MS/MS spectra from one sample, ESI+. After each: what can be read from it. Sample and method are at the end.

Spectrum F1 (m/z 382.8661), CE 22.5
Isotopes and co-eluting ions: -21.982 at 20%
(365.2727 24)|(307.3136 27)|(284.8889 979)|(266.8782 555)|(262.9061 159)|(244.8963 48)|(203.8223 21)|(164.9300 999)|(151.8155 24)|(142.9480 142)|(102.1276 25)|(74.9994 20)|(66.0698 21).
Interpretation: Reads as inorganic or metal-containing ion. RT 765 s.

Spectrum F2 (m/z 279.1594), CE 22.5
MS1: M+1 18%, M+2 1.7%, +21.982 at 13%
(205.0858 38)|(149.0234 999) (C8H5O3+)|(57.0702 30).
Interpretation: C16H23O4+; most likely C16H22O4 as [M+H]+. No structure assigned. Class: Benzene and substituted derivatives. RT 745 s.
Possible structures for C16H22O4 [M+H]+ (probability): Dibutyl phthalate, CCCCOC(=O)c1ccccc1C(=O)OCCCC, p=0.44 | Diisobutyl phthalate, CC(C)COC(=O)c1ccccc1C(=O)OCC(C)C, p=0.07 | Butyl isobutyl phthalate, CCCCOC(=O)c1ccccc1C(=O)OCC(C)C, p=0.06 | Octyl hydrogen phthalate, CCCCCCCCOC(=O)c1ccccc1C(=O)O, p=0.05 | not listed, p=0.38

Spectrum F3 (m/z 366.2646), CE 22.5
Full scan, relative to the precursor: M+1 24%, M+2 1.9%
(316.3826 13)|(156.0349 15)|(140.1758 13)|(139.1160 13)|(88.1121 999) (C5H14N+)|(72.0333 12)|(52.9271 12).
Interpretation: Best ion formula, uncertain: C21H36NO4+. RT 778 s.
Possible structures for C21H32O4 [M+NH4]+ (probability): CC(=O)C1(O)CCC2C3CCC4CC(O)CCC4(C)C3C(=O)CC21C, p=0.14 | not listed, p=0.86

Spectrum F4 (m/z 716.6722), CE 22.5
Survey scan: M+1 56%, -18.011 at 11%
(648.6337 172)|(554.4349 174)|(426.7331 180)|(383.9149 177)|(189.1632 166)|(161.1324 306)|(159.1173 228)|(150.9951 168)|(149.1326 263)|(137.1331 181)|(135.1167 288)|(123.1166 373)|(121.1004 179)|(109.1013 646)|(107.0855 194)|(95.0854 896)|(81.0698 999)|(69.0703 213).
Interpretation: Candidate ion formulas, none certain: C50H86NO+ (73% of fragment height). If right, neutral C50H82O, [M+NH4]+. Under C50H86NO+: peaks explained: 189.1632 C14H21+, 161.1324 C12H17+, 159.1173 C12H15+, 149.1326 C11H17+, 137.1331 C10H17+, 135.1167 C10H15+, 123.1166 C9H15+, 121.1004 C9H13+, 109.1013 C8H13+, 107.0855 C8H11+, 95.0854 C7H11+, 81.0698 C6H9+, 69.0703 C5H9+. RT 754 s.

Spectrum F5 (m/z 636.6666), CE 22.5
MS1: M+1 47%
(636.6685 442) (C42H86NO2+ precursor)|(618.6577 837) (C42H84NO+ (loss of H2O))|(368.3883 219) (C24H50NO+)|(286.3100 294) (C18H40NO+)|(268.2998 999) (C18H38N+)|(205.9311 50)|(88.1121 46) (C5H14N+).
Interpretation: Tentatively N-[(2S,3R)-3-hydroxyoctadecan-2-yl]tetracosanamide, CCCCCCCCCCCCCCCCCCCCCCCC(=O)NC(C)C(O)CCCCCCCCCCCCCCC or a related isomer (C42H85NO2, [M+H]+). RT 763 s.
Possible structures for C42H85NO2 [M+H]+ (probability): N-[(2S,3R)-3-hydroxyoctadecan-2-yl]tetracosanamide, CCCCCCCCCCCCCCCCCCCCCCCC(=O)NC(C)C(O)CCCCCCCCCCCCCCC, p=0.53 | N-(1-hydroxyoctadecan-2-yl)tetracosanamide, CCCCCCCCCCCCCCCCCCCCCCCC(=O)NC(CO)CCCCCCCCCCCCCCCC, p=0.05 | not listed, p=0.42

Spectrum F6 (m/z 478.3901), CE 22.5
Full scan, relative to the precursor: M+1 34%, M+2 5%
(102.1277 25)|(91.2360 28)|(88.1121 999) (C5H14N+).
Interpretation: Ion formula C29H52NO4+; adduct and structure open. RT 764 s.

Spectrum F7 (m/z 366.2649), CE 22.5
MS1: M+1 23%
(91.2323 13)|(88.1121 999) (C5H14N+).
Interpretation: Best ion formula, uncertain: C21H36NO4+. This scan alone may not settle the call. RT 761 s.

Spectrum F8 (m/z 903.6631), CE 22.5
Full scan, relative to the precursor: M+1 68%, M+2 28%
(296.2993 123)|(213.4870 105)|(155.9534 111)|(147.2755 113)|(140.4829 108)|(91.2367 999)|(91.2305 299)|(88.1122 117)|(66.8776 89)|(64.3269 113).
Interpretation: Best ion formula, uncertain: C59H92KO4+. Another ion of the same compound would help confirm this. Much of the strong signal is not assigned to this ion. RT 764 s.

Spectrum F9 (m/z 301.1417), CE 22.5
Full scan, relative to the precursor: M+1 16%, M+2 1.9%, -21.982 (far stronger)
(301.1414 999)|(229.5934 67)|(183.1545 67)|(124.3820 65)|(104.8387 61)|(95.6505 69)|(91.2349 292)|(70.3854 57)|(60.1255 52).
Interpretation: Ion formula C16H22NaO4+; adduct and structure open. Another ion of the same compound would help confirm this. RT 774 s.

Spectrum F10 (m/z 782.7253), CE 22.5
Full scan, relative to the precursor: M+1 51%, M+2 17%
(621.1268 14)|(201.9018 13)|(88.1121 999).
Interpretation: Best ion formula, uncertain: C48H96NO6+. RT 762 s.

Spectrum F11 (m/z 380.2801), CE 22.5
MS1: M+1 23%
(121.8364 11)|(102.1278 999) (C6H16N+).
Interpretation: Best ion formula, uncertain: C22H38NO4+. RT 764 s.

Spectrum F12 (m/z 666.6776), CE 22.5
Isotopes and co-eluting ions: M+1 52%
(666.6714 30) (C43H88NO3+ precursor)|(648.6655 999) (C43H86NO2+ (loss of H2O))|(630.6428 29)|(481.3053 23)|(481.2379 24)|(465.8008 24)|(465.3485 24)|(368.3891 107) (C24H50NO+)|(316.3221 33)|(298.3111 233) (C19H40NO+)|(280.3010 44) (C19H38N+)|(136.9578 21)|(109.8470 19)|(106.1467 21)|(100.9074 19)|(72.0741 33).
Interpretation: Tentatively the lipid Cer 43:0;O2 (C43H87NO3, [M+H]+). RT 755 s.

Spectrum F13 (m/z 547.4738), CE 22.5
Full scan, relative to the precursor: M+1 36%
(547.4722 999) (C35H63O4+ precursor)|(351.8457 43)|(327.3880 50)|(237.2222 161) (C16H29O+)|(121.1015 75) (C9H13+)|(97.1012 71) (C7H13+)|(95.0856 100) (C7H11+)|(88.1120 89)|(88.0144 46)|(83.0854 74) (C6H11+)|(81.0700 63) (C6H9+)|(69.0699 89) (C5H9+)|(67.0544 51) (C5H7+)|(57.9492 37)|(53.9786 33).
Interpretation: Best ion formula, uncertain: C35H63O4+. RT 776 s.

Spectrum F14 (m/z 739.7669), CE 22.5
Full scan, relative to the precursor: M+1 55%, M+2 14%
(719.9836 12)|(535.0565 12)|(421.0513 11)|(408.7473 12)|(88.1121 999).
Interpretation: Low-mass fragments fit 88.1121 C5H14N+. Candidate ion formulas, none certain: C47H99N2O3+ (70% of fragment height). RT 742 s.

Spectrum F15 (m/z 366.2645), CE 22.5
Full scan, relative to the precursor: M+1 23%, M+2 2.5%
(91.2336 15)|(88.1121 999) (C5H14N+).
Interpretation: Ion formula C21H36NO4+; adduct and structure open. This scan alone may not settle the call. RT 745 s.

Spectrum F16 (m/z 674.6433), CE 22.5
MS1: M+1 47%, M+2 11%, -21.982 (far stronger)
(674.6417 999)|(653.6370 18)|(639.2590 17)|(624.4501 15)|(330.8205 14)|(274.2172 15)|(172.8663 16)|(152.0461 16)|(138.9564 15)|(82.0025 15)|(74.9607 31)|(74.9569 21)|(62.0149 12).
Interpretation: Ion formula C42H85NNaO3+; adduct and structure open. Another ion of the same compound would help confirm this. RT 742 s.

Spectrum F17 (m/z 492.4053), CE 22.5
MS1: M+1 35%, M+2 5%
(302.9303 11)|(102.1278 999) (C6H16N+)|(88.1121 37)|(60.0812 14).
Interpretation: Best ion formula, uncertain: C30H54NO4+. RT 766 s.

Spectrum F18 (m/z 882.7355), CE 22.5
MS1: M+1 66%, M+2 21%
(237.1117 15)|(203.1805 12)|(197.0809 999) (C10H13O4+ (*Cc1c(C)c(O)c(OC)c(OC)c1O))|(163.1482 19)|(161.1328 13)|(149.1328 54) (C11H17+)|(147.1164 15)|(137.1327 34)|(135.1162 22)|(123.1170 40) (C9H15+ (*C=C(C)CCC=C(C)C))|(121.1013 55) (C9H13+)|(109.1013 64) (C8H13+)|(107.0855 49) (C8H11+)|(97.1014 13)|(95.0854 94) (C7H11+)|(83.0856 12)|(81.0700 134) (C6H9+)|(69.0701 14).
Interpretation: Likely Ubiquinol, COc1c(O)c(C)c(CC=C(C)CCC=C(C)CCC=C(C)CCC=C(C)CCC=C(C)CCC=C(C)CCC=C(C)CCC=C(C)CCC=C(C)CCC=C(C)C)c(O)c1OC (C59H92O4, [M+NH4]+). Class: Prenol lipids. RT 762 s.
Possible structures for C59H92O4 [M+NH4]+ (probability): Ubiquinol, COc1c(O)c(C)c(CC=C(C)CCC=C(C)CCC=C(C)CCC=C(C)CCC=C(C)CCC=C(C)CCC=C(C)CCC=C(C)CCC=C(C)CCC=C(C)C)c(O)c1OC, p=0.74 | not listed, p=0.26

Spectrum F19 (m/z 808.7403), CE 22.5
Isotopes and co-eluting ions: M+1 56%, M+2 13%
(789.1867 12)|(589.6750 10)|(557.5342 15)|(409.7152 13)|(220.0585 12)|(88.1121 999) (C5H14N+).
Interpretation: Best ion formula, uncertain: C50H98NO6+. RT 764 s.

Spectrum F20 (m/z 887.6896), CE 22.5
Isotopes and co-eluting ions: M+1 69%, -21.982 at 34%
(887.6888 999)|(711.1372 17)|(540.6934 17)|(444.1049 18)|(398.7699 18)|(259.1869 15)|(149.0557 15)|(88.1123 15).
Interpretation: Ion formula C59H92NaO4+; adduct and structure open. Another ion of the same compound would help confirm this. RT 764 s.

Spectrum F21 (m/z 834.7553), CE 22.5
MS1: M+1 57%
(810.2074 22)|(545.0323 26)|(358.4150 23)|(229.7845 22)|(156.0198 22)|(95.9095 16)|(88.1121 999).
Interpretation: Best ion formula, uncertain: C52H100NO6+. RT 766 s.

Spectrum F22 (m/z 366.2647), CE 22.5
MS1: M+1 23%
(91.2333 18)|(88.1121 999) (C5H14N+).
Interpretation: Ion formula C21H36NO4+; adduct and structure open. This scan alone may not settle the call. RT 753 s.

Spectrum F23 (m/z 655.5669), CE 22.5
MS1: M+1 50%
(655.5641 63) (C43H75O4+ precursor)|(511.4492 66) (C35H59O2+)|(477.8136 33)|(350.2648 35)|(255.2106 999) (C19H27+)|(244.1544 29)|(189.0209 26)|(89.9134 29)|(74.9828 28)|(69.0697 33).
Interpretation: Best ion formula, uncertain: C43H75O4+. RT 767 s.

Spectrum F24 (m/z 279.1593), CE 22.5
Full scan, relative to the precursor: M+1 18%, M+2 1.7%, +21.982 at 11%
(205.0859 38)|(149.0234 999) (C8H5O3+)|(57.0702 29).
Interpretation: C16H23O4+; most likely C16H22O4 as [M+H]+. No structure assigned. Class: Benzene and substituted derivatives. RT 769 s.
Possible structures for C16H22O4 [M+H]+ (probability): Dibutyl phthalate, CCCCOC(=O)c1ccccc1C(=O)OCCCC, p=0.44 | Diisobutyl phthalate, CC(C)COC(=O)c1ccccc1C(=O)OCC(C)C, p=0.07 | Butyl isobutyl phthalate, CCCCOC(=O)c1ccccc1C(=O)OCC(C)C, p=0.06 | Octyl hydrogen phthalate, CCCCCCCCOC(=O)c1ccccc1C(=O)O, p=0.05 | not listed, p=0.38

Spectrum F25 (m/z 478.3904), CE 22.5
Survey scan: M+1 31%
(102.1277 11)|(91.2349 29)|(88.1121 999) (C5H14N+).
Interpretation: Ion formula C29H52NO4+; adduct and structure open. RT 748 s.

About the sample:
Organism or sample type: Homo sapiens
MS platform: Thermo Q Exactive Orbitrap
Treatment: desaturase inhibitor
Method: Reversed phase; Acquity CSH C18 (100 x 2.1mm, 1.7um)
Strain: HepG2
Material: HepG2 cells
Time: 24 h
Title: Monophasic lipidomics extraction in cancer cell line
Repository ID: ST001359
